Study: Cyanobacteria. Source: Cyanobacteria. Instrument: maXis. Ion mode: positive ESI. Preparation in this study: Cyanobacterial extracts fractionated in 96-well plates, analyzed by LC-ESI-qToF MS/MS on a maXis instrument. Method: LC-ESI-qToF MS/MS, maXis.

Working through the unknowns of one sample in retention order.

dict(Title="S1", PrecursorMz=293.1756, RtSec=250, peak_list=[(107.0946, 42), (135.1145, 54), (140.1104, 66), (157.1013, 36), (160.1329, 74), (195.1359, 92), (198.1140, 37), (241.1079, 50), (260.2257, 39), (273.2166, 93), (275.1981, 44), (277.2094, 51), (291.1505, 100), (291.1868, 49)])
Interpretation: Best ion formula, uncertain: C17H25O4+. This scan alone may not settle the call.

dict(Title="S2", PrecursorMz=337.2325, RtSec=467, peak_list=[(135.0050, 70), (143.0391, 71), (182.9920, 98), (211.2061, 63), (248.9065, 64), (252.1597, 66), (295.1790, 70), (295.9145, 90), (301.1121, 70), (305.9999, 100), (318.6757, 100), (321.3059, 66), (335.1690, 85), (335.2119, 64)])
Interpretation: Best ion formula, uncertain: C18H34NaO4+. This scan alone may not settle the call.

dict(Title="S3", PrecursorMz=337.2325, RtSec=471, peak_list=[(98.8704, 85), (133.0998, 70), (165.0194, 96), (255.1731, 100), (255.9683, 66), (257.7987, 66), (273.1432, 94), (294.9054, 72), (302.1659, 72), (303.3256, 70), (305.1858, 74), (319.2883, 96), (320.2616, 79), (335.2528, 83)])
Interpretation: Best ion formula, uncertain: C18H34NaO4+. This scan alone may not settle the call.

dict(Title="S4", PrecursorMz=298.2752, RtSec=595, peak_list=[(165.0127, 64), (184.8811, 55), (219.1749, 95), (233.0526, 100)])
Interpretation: Best ion formula, uncertain: C18H36NO2+.

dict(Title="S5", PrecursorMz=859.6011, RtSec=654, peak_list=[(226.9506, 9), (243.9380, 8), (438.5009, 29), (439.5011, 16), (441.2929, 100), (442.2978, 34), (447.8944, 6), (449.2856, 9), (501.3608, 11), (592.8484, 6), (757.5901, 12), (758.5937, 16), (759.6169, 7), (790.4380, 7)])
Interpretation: The ion is C52H84NaO8+. This scan alone may not settle the call.

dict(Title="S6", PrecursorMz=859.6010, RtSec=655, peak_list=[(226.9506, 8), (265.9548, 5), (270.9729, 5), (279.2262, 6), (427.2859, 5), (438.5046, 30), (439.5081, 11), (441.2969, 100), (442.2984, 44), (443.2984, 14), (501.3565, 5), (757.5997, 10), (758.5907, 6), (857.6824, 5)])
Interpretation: The ion is C52H84NaO8+. This scan alone may not settle the call.

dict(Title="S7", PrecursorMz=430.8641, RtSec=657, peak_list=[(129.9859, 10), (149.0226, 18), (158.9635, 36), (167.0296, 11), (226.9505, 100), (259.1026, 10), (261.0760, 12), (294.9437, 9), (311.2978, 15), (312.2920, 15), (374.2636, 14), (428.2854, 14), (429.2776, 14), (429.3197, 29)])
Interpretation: Reads as inorganic or metal-containing ion. This scan alone may not settle the call.

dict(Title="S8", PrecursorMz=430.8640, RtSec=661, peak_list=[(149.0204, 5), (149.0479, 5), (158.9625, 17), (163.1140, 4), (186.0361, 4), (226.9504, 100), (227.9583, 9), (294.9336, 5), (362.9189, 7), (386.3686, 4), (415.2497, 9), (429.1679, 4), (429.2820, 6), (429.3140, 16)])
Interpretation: Reads as inorganic or metal-containing ion. This scan alone may not settle the call.

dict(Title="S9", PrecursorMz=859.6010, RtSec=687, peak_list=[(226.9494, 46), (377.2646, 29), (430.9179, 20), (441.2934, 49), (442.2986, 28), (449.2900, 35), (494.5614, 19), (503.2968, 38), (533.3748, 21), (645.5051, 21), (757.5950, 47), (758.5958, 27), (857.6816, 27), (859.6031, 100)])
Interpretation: Tentatively Diisononyl phthalate, CC(C)CCCCCCOC(=O)c1ccccc1C(=O)OCCCCCCC(C)C or a related isomer (C26H42O4, [2M+Na]+). Another ion of the same compound would help confirm this.

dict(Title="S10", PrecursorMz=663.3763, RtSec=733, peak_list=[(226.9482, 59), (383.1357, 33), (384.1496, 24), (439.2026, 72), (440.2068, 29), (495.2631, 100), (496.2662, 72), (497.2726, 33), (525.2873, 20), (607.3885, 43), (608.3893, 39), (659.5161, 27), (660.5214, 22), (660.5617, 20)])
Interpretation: Best ion formula, uncertain: C37H51N4O7+. The call may need more than this one scan.
